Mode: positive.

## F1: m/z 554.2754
    500.240 <999>
    148.003 <856>
    518.252 <395>
    501.243 <310>
    536.266 <307> [C26H43NNaO7S+ (loss of H2O)]
    383.254 <209> [C23H36NaO3+]
    519.254 <158>
    365.243 <134>
    552.218 <131>
    347.235 <118>
    401.270 <112>
    502.259 <110>
    537.263 <105>
    516.209 <104>
    534.216 <103>
    307.243 <79>
    478.258 <74>
    482.226 <65>
Annotation?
Tentatively CC(CC(O)C(=O)NCCS(=O)(=O)O)C1CCC2C3C(O)CC4CC(O)CCC4(C)C3CC(O)C12C or a related isomer (C26H45NO8S, [M+Na]+). Estimated probability 0.50. Retention 4.1 min.
Chance of each structure for C26H45NO8S [M+Na]+: 0.39 CC(CC(O)C(=O)NCCS(=O)(=O)O)C1CCC2C3C(O)CC4CC(O)CCC4(C)C3CC(O)C12C | 0.05 CC(CC(O)C(=O)NCCS(=O)(=O)O)C1CC(O)C2C3C(O)CC4CC(O)CCC4(C)C3CCC12C | 0.56 none of these

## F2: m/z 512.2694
    126.021 <999> [C2H8NO3S+]
    201.164 <979> [C15H21+]
    480.279 <971>
    337.252 <709>
    462.267 <670>
    255.210 <627> [C19H27+]
    215.180 <498> [C16H23+]
    224.057 <480>
    147.115 <409> [C11H15+]
    161.131 <356> [C12H17+]
    309.254 <333>
    213.164 <331> [C16H21+]
    145.102 <290> [C11H13+]
    199.147 <286> [C15H19+]
    159.114 <274>
    476.248 <245> [C26H38NO5S+ (loss of 2 H2O)]
    189.161 <242>
    208.062 <235>
Which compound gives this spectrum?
Tentatively glycodeoxycholic acid 3-sulfate, CC(CCC(=O)NCC(=O)O)C1CCC2C3CCC4CC(OS(=O)(=O)O)CCC4(C)C3CC(O)C12C or a related isomer (C26H43NO8S, [M+H-H2O]+). This scan alone may not settle the call. Estimated probability 0.65. Retention 4.4 min.
Chance of each structure for C26H43NO8S [M+H-H2O]+: 0.22 glycodeoxycholic acid 3-sulfate, CC(CCC(=O)NCC(=O)O)C1CCC2C3CCC4CC(OS(=O)(=O)O)CCC4(C)C3CC(O)C12C | 0.08 CC(CCC(=O)NCC(=O)O)C1CCC2C3C(O)CC4CC(OS(=O)(=O)O)CCC4(C)C3CCC12C | 0.70 none of these

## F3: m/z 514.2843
    126.022 <999> [C2H8NO3S+]
    199.143 <928>
    478.259 <828> [C26H40NO5S+ (loss of 2 H2O)]
    161.132 <760> [C12H17+]
    224.057 <508> [C7H14NO5S+]
    253.192 <460>
    185.132 <457> [C14H17+]
    213.162 <355> [C16H21+]
    307.236 <346>
    159.114 <270>
    335.236 <251> [C24H31O+]
    200.151 <243>
    325.249 <228>
    147.113 <227>
    171.114 <222>
    215.172 <217>
    281.220 <212>
    105.069 <209> [C8H9+]
Which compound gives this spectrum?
Ion formula probably C26H44NO7S+. Estimated probability 0.86. Retention 3.5 min.

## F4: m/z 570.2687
    148.004 <999>
    516.238 <472>
    568.224 <250>
    381.235 <248>
    534.246 <209>
    498.228 <208>
    517.255 <110>
    363.225 <107>
    535.238 <105>
    517.228 <104>
    550.197 <93>
    552.262 <89> [C26H43NNaO8S+ (loss of H2O)]
    345.193 <84>
    536.238 <80>
    499.222 <79>
    345.221 <76>
    518.217 <75>
    150.005 <74>
What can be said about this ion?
Ion formula probably C26H45NNaO9S+. Estimated probability 0.52. Retention 3.7 min.

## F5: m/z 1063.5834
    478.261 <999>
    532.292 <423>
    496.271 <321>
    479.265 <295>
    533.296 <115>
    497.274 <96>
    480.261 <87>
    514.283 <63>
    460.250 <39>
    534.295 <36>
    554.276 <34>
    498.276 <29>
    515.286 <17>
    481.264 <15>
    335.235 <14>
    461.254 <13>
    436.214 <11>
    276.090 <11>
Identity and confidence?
Ion C52H91N2O16S2+, likely [2M+H]+ of C26H45NO8S; structure open. Class: Steroids and steroid derivatives. This ion alone may not settle the call. Estimated probability 0.89. Retention 4.0 min.

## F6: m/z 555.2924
    457.328 <999> [C27H46NaO4+ (loss of H2O4S)]
    536.226 <598>
    504.314 <455>
    475.336 <415> [C27H48NaO5+ (loss of SO3)]
    458.336 <411>
    283.241 <335>
    213.163 <312>
    379.298 <293>
    201.166 <280> [C12H25S+]
    199.145 <275>
    518.235 <273>
    253.193 <224>
    131.084 <215>
    199.986 <214>
    126.020 <204>
    537.244 <189>
    250.113 <189>
    255.207 <183>
Identity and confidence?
Ion C27H48NaO8S+, likely [M+Na]+ of C27H48O8S; structure open. This scan alone may not settle the call. Estimated probability 0.76. Retention 4.5 min.
Chance of each structure for C27H48O8S [M+Na]+: 0.06 CC(CCCC(C)(O)COS(=O)(=O)O)C1CCC2C3C(O)CC4CC(O)CCC4(C)C3CC(O)C12C | 0.04 5b-Cyprinol sulfate, CC(CCCC(CO)COS(=O)(=O)O)C1CCC2C3C(O)CC4CC(O)CCC4(C)C3CC(O)C12C | 0.90 none of these

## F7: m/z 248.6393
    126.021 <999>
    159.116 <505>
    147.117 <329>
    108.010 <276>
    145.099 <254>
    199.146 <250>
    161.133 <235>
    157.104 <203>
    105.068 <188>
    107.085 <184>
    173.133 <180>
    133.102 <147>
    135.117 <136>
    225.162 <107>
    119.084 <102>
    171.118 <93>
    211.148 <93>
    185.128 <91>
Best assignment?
Not annotated. Retention 4.0 min.

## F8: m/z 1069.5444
    538.280 <999>
    480.277 <903>
    997.511 <431>
    481.279 <430>
    516.296 <367>
    539.288 <203>
    498.278 <186>
    462.263 <170>
    1015.491 <170> [C48H84KN2O14S2+ (loss of C4H6)]
    998.497 <168>
    518.217 <166>
    1051.530 <155> [C52H88KN2O13S2+ (loss of H2O)]
    520.279 <152>
    540.275 <150>
    1069.531 <139>
    499.289 <138>
    539.249 <134>
    1034.526 <134>
Identity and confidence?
The ion is C52H90KN2O14S2+. This ion alone may not settle the call. Estimated probability 0.98. Retention 4.4 min.

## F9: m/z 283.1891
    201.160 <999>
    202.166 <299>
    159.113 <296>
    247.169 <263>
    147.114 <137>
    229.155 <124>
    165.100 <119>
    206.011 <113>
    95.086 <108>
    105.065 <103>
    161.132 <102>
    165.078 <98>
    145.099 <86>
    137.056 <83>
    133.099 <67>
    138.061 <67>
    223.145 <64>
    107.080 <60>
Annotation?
Ion formula probably C16H27O4+. Much of the strong signal is not assigned to this ion. Retention 4.3 min.

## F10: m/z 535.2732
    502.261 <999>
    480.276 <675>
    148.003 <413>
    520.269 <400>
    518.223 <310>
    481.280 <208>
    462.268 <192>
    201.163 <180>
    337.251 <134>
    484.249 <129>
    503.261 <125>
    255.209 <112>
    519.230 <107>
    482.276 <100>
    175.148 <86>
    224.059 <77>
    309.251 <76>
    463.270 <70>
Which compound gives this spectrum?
Ion formula probably C27H44NaO7S+. This ion alone may not settle the call. Much of the strong signal is not assigned to this ion. Retention 4.3 min.

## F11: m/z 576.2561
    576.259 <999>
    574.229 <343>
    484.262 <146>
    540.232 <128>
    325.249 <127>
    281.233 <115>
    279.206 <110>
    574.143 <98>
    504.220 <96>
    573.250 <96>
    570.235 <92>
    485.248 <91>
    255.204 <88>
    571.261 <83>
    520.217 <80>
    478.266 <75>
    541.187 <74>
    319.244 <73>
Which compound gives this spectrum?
Neutral losses: 2 H2O to 540.232. Retention 4.0 min.

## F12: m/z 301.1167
    241.096 <999> [C14H13N2O2+ (loss of C2H4O2)]
    226.072 <531>
    256.096 <450> [C15H14NO3+ (loss of CH3NO)]
    213.102 <419> [C13H13N2O+ (loss of C3H4O3)]
    227.115 <214>
    255.111 <207> [C15H15N2O2+ (loss of CH2O2)]
    240.086 <189>
    242.100 <186>
    200.104 <167>
    198.077 <155> [C9H12NO4+]
    225.064 <152> [C13H9N2O2+ (loss of C3H8O2)]
    229.092 <134>
    227.076 <125>
    212.096 <116>
    162.055 <113> [C9H8NO2+]
    228.088 <109>
    283.106 <93> [C16H15N2O3+ (loss of H2O)]
    197.078 <75>
Best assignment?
Ion C16H17N2O4+, likely [M+H]+ of C16H16N2O4; structure open. Estimated probability 0.70. Retention 3.3 min.
Chance of each structure for C16H16N2O4 [M+H]+: 0.14 C=CC1=C(C)C(=CC2=NC(=O)C(CCC(=O)O)=C2C)NC1=O | 0.04 CCc1cc(=O)n(C)c2c1C(=O)C1=C(NC(O)C=C1C)C2=O | 0.82 none of these

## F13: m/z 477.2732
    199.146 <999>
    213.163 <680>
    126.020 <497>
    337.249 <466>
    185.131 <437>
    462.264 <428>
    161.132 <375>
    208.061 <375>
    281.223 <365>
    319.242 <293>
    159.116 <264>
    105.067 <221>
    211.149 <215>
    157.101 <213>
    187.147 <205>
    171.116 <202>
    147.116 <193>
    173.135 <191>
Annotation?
Candidate ion formulas, none certain: C29H37N2O4+ (score 0.15, explains 96%). Retention 3.9 min.

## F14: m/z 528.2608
    236.058 <999> [C8H14NO5S+]
    208.063 <354> [C7H14NO4S+]
    126.020 <210>
    218.048 <187> [C8H12NO4S+]
    154.087 <178> [C8H12NO2+]
    237.061 <100>
    492.242 <87> [C26H38NO6S+ (loss of 2 H2O)]
    474.226 <69>
    476.250 <64>
    159.115 <46> [C12H15+]
    209.065 <45>
    510.253 <42> [C26H40NO7S+ (loss of H2O)]
    239.181 <40>
    367.223 <40> [C24H31O3+]
    494.253 <38>
    213.168 <35>
    126.092 <32>
    321.219 <30>
Which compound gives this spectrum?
Ion C26H42NO8S+, likely [M+H]+ of C26H41NO8S; structure open. This scan alone may not settle the call. Estimated probability 0.72. Retention 3.8 min.

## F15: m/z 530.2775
    476.246 <999> [C26H38NO5S+ (loss of 3 H2O)]
    494.255 <773> [C26H40NO6S+ (loss of 2 H2O)]
    126.021 <558> [C2H8NO3S+]
    305.226 <400> [C23H29+]
    333.219 <387> [C24H29O+]
    458.237 <310> [C26H36NO4S+ (loss of H8O4)]
    224.058 <295> [C7H14NO5S+]
    477.251 <279>
    495.262 <230>
    197.134 <213>
    234.078 <212> [C9H16NO4S+]
    351.231 <210> [C24H31O2+]
    159.116 <209> [C12H15+]
    323.235 <201> [C23H31O+]
    341.244 <196> [C23H33O2+]
    279.206 <140>
    211.148 <134> [C16H19+]
    251.181 <127>
Identity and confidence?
Ion C26H44NO8S+, likely [M+H]+ of C26H43NO8S; structure open. Estimated probability 0.72. Retention 3.7 min.
Chance of each structure for C26H43NO8S [M+H]+: 0.21 CC(C=CC(=O)NCCS(=O)(=O)O)C1CCC2C3C(O)C(O)C4CC(O)CCC4(C)C3CC(O)C12C | 0.08 CC(CC(O)C(=O)NCCS(=O)(=O)O)C1C=CC2C3C(O)CC4CC(O)CCC4(C)C3CC(O)C12C (in silico) | 0.71 none of these

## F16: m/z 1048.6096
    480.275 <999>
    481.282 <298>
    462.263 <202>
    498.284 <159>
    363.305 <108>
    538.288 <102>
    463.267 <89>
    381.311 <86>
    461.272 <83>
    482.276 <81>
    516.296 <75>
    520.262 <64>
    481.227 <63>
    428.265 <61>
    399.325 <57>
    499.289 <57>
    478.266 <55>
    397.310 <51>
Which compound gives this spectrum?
Ion formula probably C52H94N3O14S2+. This ion alone may not settle the call. Estimated probability 0.89. Retention 4.5 min.

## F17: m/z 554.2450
    554.248 <999> [precursor]
    536.237 <208> [C29H34N3O7+ (loss of H2O)]
    537.247 <73>
    518.230 <69> [C29H32N3O6+ (loss of 2 H2O)]
    217.996 <51>
    199.989 <49>
    519.230 <28>
    209.976 <19>
    227.975 <16>
    538.242 <16>
    223.008 <15>
    333.198 <15>
    526.268 <15>
    536.124 <14>
    538.203 <13>
    163.969 <13>
    123.050 <13>
    539.253 <13>
Which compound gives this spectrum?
Ion formula probably C29H36N3O8+. This scan alone may not settle the call. Estimated probability 0.75. Retention 4.3 min.

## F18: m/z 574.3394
    538.321 <999> [C29H48NO6S+ (loss of 2 H2O)]
    201.164 <591> [C15H21+]
    215.179 <473> [C16H23+]
    280.085 <439> [C10H18NO6S+]
    539.322 <418>
    520.303 <351>
    161.133 <308> [C12H17+]
    126.021 <293> [C2H8NO3S+]
    502.287 <245> [C25H44NO7S+ (loss of C4H8O)]
    252.052 <232>
    163.149 <210> [C12H19+]
    149.130 <199>
    189.163 <194> [C14H21+]
    283.242 <191> [C21H31+]
    175.148 <161> [C13H19+]
    147.118 <160>
    145.096 <156>
    241.195 <156> [C18H25+]
Which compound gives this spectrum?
Likely CC(CCC(O)C(C)C(=O)NCCS(=O)(=O)O)C1CCC2C3C(O)CC4CC(O)CCC4(C)C3CC(O)C12C or a close isomer (C29H51NO8S, [M+H]+). This scan alone may not settle the call. Estimated probability 0.78. Retention 4.9 min.
Chance of each structure for C29H51NO8S [M+H]+: 0.18 CC(CCC(O)C(C)C(=O)NCCS(=O)(=O)O)C1CCC2C3C(O)CC4CC(O)CCC4(C)C3CC(O)C12C | 0.82 none of these

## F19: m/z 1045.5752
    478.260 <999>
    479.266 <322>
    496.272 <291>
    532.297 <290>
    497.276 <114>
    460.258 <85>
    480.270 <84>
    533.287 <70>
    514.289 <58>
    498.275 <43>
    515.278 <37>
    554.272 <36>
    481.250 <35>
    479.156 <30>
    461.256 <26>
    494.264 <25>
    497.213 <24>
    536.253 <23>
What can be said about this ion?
Ion formula probably C52H89N2O15S2+. This ion alone may not settle the call. Estimated probability 0.57. Retention 4.1 min.

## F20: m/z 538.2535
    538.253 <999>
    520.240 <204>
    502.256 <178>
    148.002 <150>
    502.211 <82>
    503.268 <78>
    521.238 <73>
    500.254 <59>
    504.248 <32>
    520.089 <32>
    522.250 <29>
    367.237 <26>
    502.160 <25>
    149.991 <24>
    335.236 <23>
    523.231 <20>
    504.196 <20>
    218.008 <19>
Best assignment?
Neutral losses: H2O to 520.240. Candidate ion formulas, none certain: C29H36N3O7+ (score 0.32, explains 69%); C32H37NNaO5+ (score 0.13, explains 76%). Retention 4.8 min.

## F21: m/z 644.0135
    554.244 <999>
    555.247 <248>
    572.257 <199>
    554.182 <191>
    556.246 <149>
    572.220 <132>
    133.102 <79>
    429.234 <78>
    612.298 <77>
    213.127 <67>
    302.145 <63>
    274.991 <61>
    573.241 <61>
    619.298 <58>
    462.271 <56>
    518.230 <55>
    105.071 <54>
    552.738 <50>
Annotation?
Small ions: 133.102 C10H13+, 105.071 C8H9+. Retention 4.4 min.

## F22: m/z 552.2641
    148.004 <999>
    518.241 <247>
    549.299 <197>
    536.267 <182>
    537.265 <124>
    550.301 <120>
    381.231 <96> [C18H37O6S+]
    157.100 <94> [C12H13+]
    550.270 <89>
    424.272 <85>
    425.289 <84>
    534.225 <82>
    535.212 <78>
    516.245 <76>
    534.260 <73>
    133.100 <73>
    532.236 <70>
    186.093 <63>
What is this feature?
Ion formula probably C26H43NNaO8S+. This scan alone may not settle the call. Estimated probability 0.75. Retention 3.8 min.

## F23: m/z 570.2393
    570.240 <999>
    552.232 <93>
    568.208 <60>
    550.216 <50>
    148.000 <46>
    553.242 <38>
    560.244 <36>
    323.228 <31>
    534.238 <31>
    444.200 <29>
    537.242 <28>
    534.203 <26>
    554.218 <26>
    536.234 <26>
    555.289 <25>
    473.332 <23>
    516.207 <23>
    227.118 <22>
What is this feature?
Neutral losses: H2O to 552.232, 3 H2O to 516.207. Retention 4.0 min.

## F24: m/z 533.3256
    480.275 <999> [C26H42NO5S+ (loss of 2 H2O + NH3)]
    518.223 <595>
    201.163 <454> [C15H21+]
    462.261 <384>
    126.022 <324> [C2H8NO3S+]
    175.147 <293> [C13H19+]
    255.214 <278> [C16H31S+]
    224.058 <275> [C7H14NO5S+]
    481.276 <264>
    337.253 <257>
    161.129 <253> [C7H17N2O2+]
    519.233 <246>
    281.222 <218> [C16H29N2O2+]
    215.182 <195> [C13H27S+]
    309.251 <173> [C18H33N2O2+]
    227.181 <149> [C14H27S+]
    149.131 <122> [C11H17+]
    163.149 <120> [C12H19+]
Annotation?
Tentatively CC(CC(O)C(=O)NCCS(=O)(=O)O)C1CCC2C3C(O)CC4CC(O)CCC4(C)C3CCC12C (C26H45NO7S, [M+NH4]+). Estimated probability 0.57. Retention 4.3 min.
Chance of each structure for C26H45NO7S [M+NH4]+: 0.57 CC(CC(O)C(=O)NCCS(=O)(=O)O)C1CCC2C3C(O)CC4CC(O)CCC4(C)C3CCC12C | 0.03 CC(O)(CCC(=O)NCCS(=O)(=O)O)C1CCC2C3C(O)CC4CC(O)CCC4(C)C3CCC21C (in silico) | 0.40 none of these

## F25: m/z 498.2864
    126.022 <999> [C2H8NO3S+]
    208.060 <801> [C10H10NO4+]
    281.227 <788>
    448.250 <766> [C25H38NO4S+ (loss of CH6O2)]
    323.232 <670>
    185.132 <547> [C14H17+]
    159.115 <535>
    199.146 <519>
    480.257 <443>
    175.148 <432> [C13H19+]
    335.237 <413>
    337.249 <410> [C24H33O+]
    224.055 <382>
    462.269 <369> [C26H40NO4S+ (loss of 2 H2O)]
    213.160 <352>
    147.115 <352>
    161.129 <347>
    201.160 <342>
What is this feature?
Tentatively Taurocholic acid, CC(CCC(=O)NCCS(=O)(=O)O)C1CCC2C3C(O)CC4CC(O)CCC4(C)C3CC(O)C12C or a related isomer (C26H45NO7S, [M+H-H2O]+). Class: Steroids and steroid derivatives. Estimated probability 0.60. Retention 4.0 min.

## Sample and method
Source given for the study: animalia
Acquired on: maXis
Preparation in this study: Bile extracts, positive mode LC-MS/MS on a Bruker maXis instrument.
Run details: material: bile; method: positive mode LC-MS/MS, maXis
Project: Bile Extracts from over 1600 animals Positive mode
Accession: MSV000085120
